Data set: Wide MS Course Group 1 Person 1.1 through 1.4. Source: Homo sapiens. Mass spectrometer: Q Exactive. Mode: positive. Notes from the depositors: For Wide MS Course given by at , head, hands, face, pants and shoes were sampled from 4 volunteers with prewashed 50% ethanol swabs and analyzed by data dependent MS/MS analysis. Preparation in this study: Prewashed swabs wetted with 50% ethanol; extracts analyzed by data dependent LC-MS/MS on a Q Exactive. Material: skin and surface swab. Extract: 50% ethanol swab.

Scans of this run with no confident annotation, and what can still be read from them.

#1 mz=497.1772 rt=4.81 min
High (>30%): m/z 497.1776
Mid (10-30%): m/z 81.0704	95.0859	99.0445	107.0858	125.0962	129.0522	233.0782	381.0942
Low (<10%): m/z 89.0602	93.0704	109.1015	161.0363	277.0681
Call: Fragments with one fitting formula: 109.1015 C8H13+, 107.0858 C8H11+, 99.0445 C5H7O2+, 95.0859 C7H11+, 93.0704 C7H9+, 89.0602 C4H9O2+, 81.0704 C6H9+. Commonly read as 89.0602 (polyethylene glycol unit), though other structures fit. Tentative formulas, best first: C25H30NaO9+ 0.26. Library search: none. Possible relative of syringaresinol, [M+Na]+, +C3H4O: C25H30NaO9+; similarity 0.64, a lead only.

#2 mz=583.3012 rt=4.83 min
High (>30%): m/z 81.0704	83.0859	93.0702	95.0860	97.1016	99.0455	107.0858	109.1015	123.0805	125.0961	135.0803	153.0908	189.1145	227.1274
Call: Fragments with one fitting formula: 109.1015 C8H13+, 107.0858 C8H11+, 97.1016 C7H13+, 95.0860 C7H11+, 93.0702 C7H9+, 83.0859 C6H11+, 81.0704 C6H9+. Tentative formulas, best first: C32H43N2O8+ 0.29. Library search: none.

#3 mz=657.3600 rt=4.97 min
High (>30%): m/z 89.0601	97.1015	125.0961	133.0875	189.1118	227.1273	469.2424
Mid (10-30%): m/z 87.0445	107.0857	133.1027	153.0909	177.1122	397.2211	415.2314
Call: Fragments with one fitting formula: 107.0857 C8H11+, 97.1015 C7H13+, 89.0601 C4H9O2+, 87.0445 C4H7O2+. Commonly read as 89.0601 (polyethylene glycol unit), though other structures fit. Tentative formulas, best first: C35H54NaO10+ 0.15. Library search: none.

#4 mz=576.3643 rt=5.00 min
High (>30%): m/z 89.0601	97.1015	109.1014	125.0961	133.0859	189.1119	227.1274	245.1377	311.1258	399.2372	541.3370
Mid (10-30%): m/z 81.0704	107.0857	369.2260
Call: Fragments with one fitting formula: 133.0859 C6H13O3+, 109.1014 C8H13+, 107.0857 C8H11+, 97.1015 C7H13+, 89.0601 C4H9O2+, 81.0704 C6H9+. Commonly read as 133.0859 (polyethylene glycol unit), 89.0601 (polyethylene glycol unit), though other structures fit. Tentative formulas, best first: C31H50N3O7+ 0.47. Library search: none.

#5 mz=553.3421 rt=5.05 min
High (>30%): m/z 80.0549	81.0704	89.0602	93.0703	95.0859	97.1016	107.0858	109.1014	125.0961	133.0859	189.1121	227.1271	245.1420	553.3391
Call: Fragments with one fitting formula: 133.0859 C6H13O3+, 109.1014 C8H13+, 107.0858 C8H11+, 97.1016 C7H13+, 95.0859 C7H11+, 93.0703 C7H9+, 89.0602 C4H9O2+, 81.0704 C6H9+. Commonly read as 133.0859 (polyethylene glycol unit), 89.0602 (polyethylene glycol unit), though other structures fit. Tentative formulas, best first: C27H55O7P2+ 0.22. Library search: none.

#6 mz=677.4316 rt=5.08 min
High (>30%): m/z 87.0445 [C4H7O2+]	89.0602 [C4H9O2+]	133.0859 [C6H13O3+]
Mid (10-30%): m/z 80.0550	102.0679	124.0807	177.1121 [C8H17O4+]
Low (<10%): m/z 95.0859 [C7H11+]	107.0857 [C8H11+]	113.0600 [C6H9O2+]	117.0912 [C6H13O2+]	125.0962	146.0937	221.1377 [C10H21O5+]
Call: Tentative composition C31H65O15+.

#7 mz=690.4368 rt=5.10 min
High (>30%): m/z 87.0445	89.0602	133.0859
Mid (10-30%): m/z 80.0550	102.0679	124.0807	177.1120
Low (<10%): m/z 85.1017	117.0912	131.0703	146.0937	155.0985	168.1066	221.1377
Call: Fragments with one fitting formula: 133.0859 C6H13O3+, 117.0912 C6H13O2+, 89.0602 C4H9O2+, 87.0445 C4H7O2+, 85.1017 C6H13+. Commonly read as 133.0859 (polyethylene glycol unit), 89.0602 (polyethylene glycol unit), though other structures fit. Formula: undetermined. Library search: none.

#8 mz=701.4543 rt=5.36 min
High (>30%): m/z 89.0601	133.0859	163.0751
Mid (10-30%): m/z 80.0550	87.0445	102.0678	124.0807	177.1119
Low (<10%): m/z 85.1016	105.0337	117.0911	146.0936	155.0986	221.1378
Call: Fragments with one fitting formula: 133.0859 C6H13O3+, 117.0911 C6H13O2+, 89.0601 C4H9O2+, 87.0445 C4H7O2+, 85.1016 C6H13+. Commonly read as 133.0859 (polyethylene glycol unit), 89.0601 (polyethylene glycol unit), though other structures fit. Formula: undetermined. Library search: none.

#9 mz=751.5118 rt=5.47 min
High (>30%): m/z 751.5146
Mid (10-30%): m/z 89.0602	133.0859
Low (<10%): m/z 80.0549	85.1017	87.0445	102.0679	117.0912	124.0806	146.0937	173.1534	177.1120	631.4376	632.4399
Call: Fragments with one fitting formula: 133.0859 C6H13O3+, 117.0912 C6H13O2+, 89.0602 C4H9O2+, 87.0445 C4H7O2+, 85.1017 C6H13+. Commonly read as 133.0859 (polyethylene glycol unit), 89.0602 (polyethylene glycol unit), though other structures fit. Formula: undetermined. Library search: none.

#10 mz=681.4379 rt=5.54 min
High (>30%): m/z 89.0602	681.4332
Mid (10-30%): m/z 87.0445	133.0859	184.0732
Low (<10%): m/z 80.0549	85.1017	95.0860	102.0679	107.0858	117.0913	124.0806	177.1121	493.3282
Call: Fragments with one fitting formula: 133.0859 C6H13O3+, 117.0913 C6H13O2+, 107.0858 C8H11+, 95.0860 C7H11+, 89.0602 C4H9O2+, 87.0445 C4H7O2+, 85.1017 C6H13+. Commonly read as 133.0859 (polyethylene glycol unit), 89.0602 (polyethylene glycol unit), though other structures fit. Formula: undetermined. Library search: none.

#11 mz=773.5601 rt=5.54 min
High (>30%): m/z 89.0602 [C4H9O2+]	133.0859 [C6H13O3+]
Mid (10-30%): m/z 85.1016 [C6H13+]	87.0445 [C4H7O2+]	117.0912 [C6H13O2+]	177.1120 [C8H17O4+]
Low (<10%): m/z 81.0704 [C6H9+]	90.0645	95.0859	97.1026	109.1015	131.0701 [C6H11O3+]	134.0894	447.3459
Call: Tentative composition C39H81O14+. Another ion of the same compound would help confirm this.

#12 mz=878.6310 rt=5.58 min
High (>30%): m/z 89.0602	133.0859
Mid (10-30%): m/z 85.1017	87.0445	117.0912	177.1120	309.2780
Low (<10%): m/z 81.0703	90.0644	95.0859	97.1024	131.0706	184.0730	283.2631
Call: Fragments with one fitting formula: 133.0859 C6H13O3+, 117.0912 C6H13O2+, 89.0602 C4H9O2+, 87.0445 C4H7O2+, 85.1017 C6H13+. Commonly read as 133.0859 (polyethylene glycol unit), 89.0602 (polyethylene glycol unit), though other structures fit. Formula: undetermined. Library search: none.

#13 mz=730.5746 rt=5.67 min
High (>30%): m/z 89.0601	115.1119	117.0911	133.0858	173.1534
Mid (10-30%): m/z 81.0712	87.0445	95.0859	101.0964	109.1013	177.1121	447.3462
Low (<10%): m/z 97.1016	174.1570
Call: Fragments with one fitting formula: 133.0858 C6H13O3+, 117.0911 C6H13O2+, 115.1119 C7H15O+, 109.1013 C8H13+, 101.0964 C6H13O+, 97.1016 C7H13+, 95.0859 C7H11+, 89.0601 C4H9O2+, 87.0445 C4H7O2+. Commonly read as 133.0858 (polyethylene glycol unit), 89.0601 (polyethylene glycol unit), though other structures fit. Formula: undetermined. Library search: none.

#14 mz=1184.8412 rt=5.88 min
High (>30%): m/z 89.0602 [C4H9O2+]	133.0859 [C6H13O3+]
Mid (10-30%): m/z 85.1017 [C6H13+]	87.0446 [C4H7O2+]	117.0912 [C6H13O2+]	177.1120 [C8H17O4+]
Low (<10%): m/z 83.0861 [C6H11+]	97.1015 [C7H13+]	111.1170	113.0599	131.0704 [C6H11O3+]	134.0892	161.1170	175.0958
Call: Likely formula C58H118O22 ([M+NH4]+, ion C58H122NO22+).
Possible structures for C58H118O22 [M+NH4]+ (probability): CCCCCCCCCCCCCCCCOCCOCCOCCOCCOCCOCCOCCOCCOCCOCCOCCOCCOCCOCCOCCOCCOCCOCCOCCOCCOCCO: 0.21 | none of these: 0.79

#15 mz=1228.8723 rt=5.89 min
High (>30%): m/z 89.0602 [C4H9O2+]	133.0859 [C6H13O3+]
Mid (10-30%): m/z 85.1017 [C6H13+]	87.0445 [C4H7O2+]	117.0912 [C6H13O2+]	177.1119 [C8H17O4+]
Low (<10%): m/z 83.0869	90.0635	97.1015 [C7H13+]	111.1171	131.0703 [C6H11O3+]	134.0892	175.0988	447.3470
Call: Likely formula C60H122O23 ([M+NH4]+, ion C60H126NO23+).
Possible structures for C60H122O23 [M+NH4]+ (probability): CCCCCCCCCCCCCCCCOCCOCCOCCOCCOCCOCCOCCOCCOCCOCCOCCOCCOCCOCCOCCOCCOCCOCCOCCOCCOCCOCCO: 0.34 | CCCCCCCCCCCCCCC(C)OCCOCCOCCOCCOCCOCCOCCOCCOCCOCCOCCOCCOCCOCCOCCOCCOCCOCCOCCOCCOCCOCCO (in silico): 0.03 | none of these: 0.63

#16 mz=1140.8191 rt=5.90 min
High (>30%): m/z 89.0602 [C4H9O2+]	133.0859 [C6H13O3+]
Mid (10-30%): m/z 85.1016 [C6H13+]	87.0445 [C4H7O2+]	117.0912 [C6H13O2+]	177.1120 [C8H17O4+]
Low (<10%): m/z 83.0860 [C6H11+]	90.0634	97.1016 [C7H13+]	111.1171	131.0703 [C6H11O3+]	134.0894	175.0965	447.3476
Call: [M+NH4]+ of C56H114O21; a weak lead is Polyethylene glycol cetyl ether, CCCCCCCCCCCCCCCCOCCOCCOCCOCCOCCOCCOCCOCCOCCOCCOCCOCCOCCOCCOCCOCCOCCOCCOCCOCCO or something close to it.
Possible structures for C56H114O21 [M+NH4]+ (probability): Polyethylene glycol cetyl ether, CCCCCCCCCCCCCCCCOCCOCCOCCOCCOCCOCCOCCOCCOCCOCCOCCOCCOCCOCCOCCOCCOCCOCCOCCOCCO: 0.37 | none of these: 0.63

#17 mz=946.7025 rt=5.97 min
High (>30%): m/z 89.0601 [C4H9O2+]	133.0858 [C6H13O3+]
Mid (10-30%): m/z 81.0704 [C6H9+]	83.0860 [C6H11+]	87.0445 [C4H7O2+]	95.0859 [C7H11+]	97.1015 [C7H13+]	117.0911 [C6H13O2+]	177.1118 [C8H17O4+]
Low (<10%): m/z 85.1016 [C6H13+]	109.1013 [C8H13+]	111.1169 [C8H15+]	131.0703 [C6H11O3+]	447.3467
Call: [M+NH4]+ of C48H96O16; a weak lead is CCCCCCCCC=CCCCCCCCCOCCOCCOCCOCCOCCOCCOCCOCCOCCOCCOCCOCCOCCOCCOCCO or something close to it.
Possible structures for C48H96O16 [M+NH4]+ (probability): CCCCCCCCC=CCCCCCCCCOCCOCCOCCOCCOCCOCCOCCOCCOCCOCCOCCOCCOCCOCCOCCO: 0.38 | none of these: 0.62

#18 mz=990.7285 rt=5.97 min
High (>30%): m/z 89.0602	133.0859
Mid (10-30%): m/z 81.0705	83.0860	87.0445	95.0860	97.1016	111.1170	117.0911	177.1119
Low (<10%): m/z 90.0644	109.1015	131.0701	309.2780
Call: Fragments with one fitting formula: 133.0859 C6H13O3+, 117.0911 C6H13O2+, 111.1170 C8H15+, 109.1015 C8H13+, 97.1016 C7H13+, 95.0860 C7H11+, 89.0602 C4H9O2+, 87.0445 C4H7O2+, 83.0860 C6H11+, 81.0705 C6H9+. Commonly read as 133.0859 (polyethylene glycol unit), 89.0602 (polyethylene glycol unit), though other structures fit. Formula: undetermined. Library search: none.

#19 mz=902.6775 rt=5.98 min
High (>30%): m/z 89.0602 [C4H9O2+]	133.0860 [C6H13O3+]
Mid (10-30%): m/z 81.0704 [C6H9+]	83.0861 [C6H11+]	87.0446 [C4H7O2+]	95.0859 [C7H11+]	97.1016 [C7H13+]	111.1171 [C8H15+]	117.0912 [C6H13O2+]	177.1120 [C8H17O4+]
Low (<10%): m/z 85.1017 [C6H13+]	109.1015 [C8H13+]	131.0703 [C6H11O3+]	447.3461 [C28H47O4+]
Call: Likely formula C46H92O15 ([M+NH4]+, ion C46H96NO15+).
Possible structures for C46H92O15 [M+NH4]+ (probability): CCCCCCCCC=CCCCCCCCCOCCOCCOCCOCCOCCOCCOCCOCCOCCOCCOCCOCCOCCOCCO (in silico): 0.07 | CCCCCCCCCCCCCCCCCCCC(=O)OCCOCCOCCOCCOCCOCCOCCOCCOCCOCCOCCOCCOCCO: 0.06 | none of these: 0.87

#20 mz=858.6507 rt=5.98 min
High (>30%): m/z 89.0602 [C4H9O2+]	133.0859 [C6H13O3+]
Mid (10-30%): m/z 81.0704 [C6H9+]	83.0860 [C6H11+]	87.0445 [C4H7O2+]	95.0859 [C7H11+]	97.1015 [C7H13+]	111.1171 [C8H15+]	117.0911 [C6H13O2+]	177.1119 [C8H17O4+]
Low (<10%): m/z 90.0645	109.1014 [C8H13+]	131.0703 [C6H11O3+]	134.0893
Call: Likely formula C44H88O14 ([M+NH4]+, ion C44H92NO14+).
Possible structures for C44H88O14 [M+NH4]+ (probability): CCCCCCCCC=CCCCCCCCCOCCOCCOCCOCCOCCOCCOCCOCCOCCOCCOCCOCCOCCO (in silico): 0.14 | none of these: 0.86

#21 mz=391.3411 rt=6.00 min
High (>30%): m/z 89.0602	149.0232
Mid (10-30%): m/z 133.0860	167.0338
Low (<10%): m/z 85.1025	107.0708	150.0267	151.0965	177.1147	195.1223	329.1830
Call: Ion formula C22H47O5+; adduct and structure open. May be an in-source fragment.

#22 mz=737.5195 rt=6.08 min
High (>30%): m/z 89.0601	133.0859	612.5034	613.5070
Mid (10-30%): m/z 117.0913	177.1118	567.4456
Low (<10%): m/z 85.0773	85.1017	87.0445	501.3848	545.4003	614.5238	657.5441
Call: Fragments with one fitting formula: 133.0859 C6H13O3+, 117.0913 C6H13O2+, 89.0601 C4H9O2+, 87.0445 C4H7O2+, 85.1017 C6H13+. Commonly read as 133.0859 (polyethylene glycol unit), 89.0601 (polyethylene glycol unit), though other structures fit. Formula: undetermined. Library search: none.

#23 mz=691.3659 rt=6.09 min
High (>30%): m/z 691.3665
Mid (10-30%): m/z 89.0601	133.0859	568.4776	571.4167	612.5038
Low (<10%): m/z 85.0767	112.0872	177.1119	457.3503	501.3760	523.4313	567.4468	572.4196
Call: Fragments with one fitting formula: 133.0859 C6H13O3+, 89.0601 C4H9O2+, 85.0767 C4H9N2+. Commonly read as 133.0859 (polyethylene glycol unit), 89.0601 (polyethylene glycol unit), though other structures fit. Formula: undetermined. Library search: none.

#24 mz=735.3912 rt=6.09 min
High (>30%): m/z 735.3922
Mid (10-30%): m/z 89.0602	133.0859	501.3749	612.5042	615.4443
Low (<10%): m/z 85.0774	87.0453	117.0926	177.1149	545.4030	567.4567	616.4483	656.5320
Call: Fragments with one fitting formula: 133.0859 C6H13O3+, 89.0602 C4H9O2+. Commonly read as 133.0859 (polyethylene glycol unit), 89.0602 (polyethylene glycol unit), though other structures fit. Formula: undetermined. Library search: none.

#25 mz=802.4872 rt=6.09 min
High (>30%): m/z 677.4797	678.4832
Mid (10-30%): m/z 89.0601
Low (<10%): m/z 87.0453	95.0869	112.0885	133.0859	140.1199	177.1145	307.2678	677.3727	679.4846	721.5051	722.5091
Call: Fragments with one fitting formula: 133.0859 C6H13O3+, 89.0601 C4H9O2+. Commonly read as 89.0601 (polyethylene glycol unit), though other structures fit. Formula: undetermined. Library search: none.

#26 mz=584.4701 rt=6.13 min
High (>30%): m/z 89.0601	133.0858
Mid (10-30%): m/z 81.0710	85.1023	87.0452	97.1025	117.0920 [C6H13O2+]	149.0976	167.1085	177.1141	183.1036 [C13H13N+•]	195.1044 [C8H19O3S+]	275.1683 [C14H27O3S+]	293.1751 [C17H25O4+]
Call: Tentative composition C34H66NO4S+.

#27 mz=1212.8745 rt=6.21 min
High (>30%): m/z 89.0602 [C4H9O2+]	133.0859 [C6H13O3+]
Mid (10-30%): m/z 85.1017 [C6H13+]	87.0445 [C4H7O2+]	117.0911 [C6H13O2+]	177.1120 [C8H17O4+]
Low (<10%): m/z 83.0869	90.0643	97.1016 [C7H13+]	111.1185	131.0704 [C6H11O3+]	134.0908	175.0990	447.3548
Call: Likely formula C60H122O22 ([M+NH4]+, ion C60H126NO22+).
Possible structures for C60H122O22 [M+NH4]+ (probability): CCCCCCCCCCCCCCCCCCOCCOCCOCCOCCOCCOCCOCCOCCOCCOCCOCCOCCOCCOCCOCCOCCOCCOCCOCCOCCOCCO: 0.42 | none of these: 0.58

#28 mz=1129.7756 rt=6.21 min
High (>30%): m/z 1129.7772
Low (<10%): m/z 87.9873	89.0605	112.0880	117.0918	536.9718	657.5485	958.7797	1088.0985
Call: Tentative composition C56H114NaO20+. Another ion of the same compound would help confirm this.

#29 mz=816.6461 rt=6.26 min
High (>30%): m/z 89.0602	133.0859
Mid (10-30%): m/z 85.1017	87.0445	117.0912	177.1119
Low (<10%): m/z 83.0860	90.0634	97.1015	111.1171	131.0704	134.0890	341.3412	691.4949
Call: Fragments with one fitting formula: 133.0859 C6H13O3+, 117.0912 C6H13O2+, 97.1015 C7H13+, 89.0602 C4H9O2+, 87.0445 C4H7O2+, 85.1017 C6H13+. Commonly read as 133.0859 (polyethylene glycol unit), 89.0602 (polyethylene glycol unit), though other structures fit. Formula: undetermined. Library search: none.
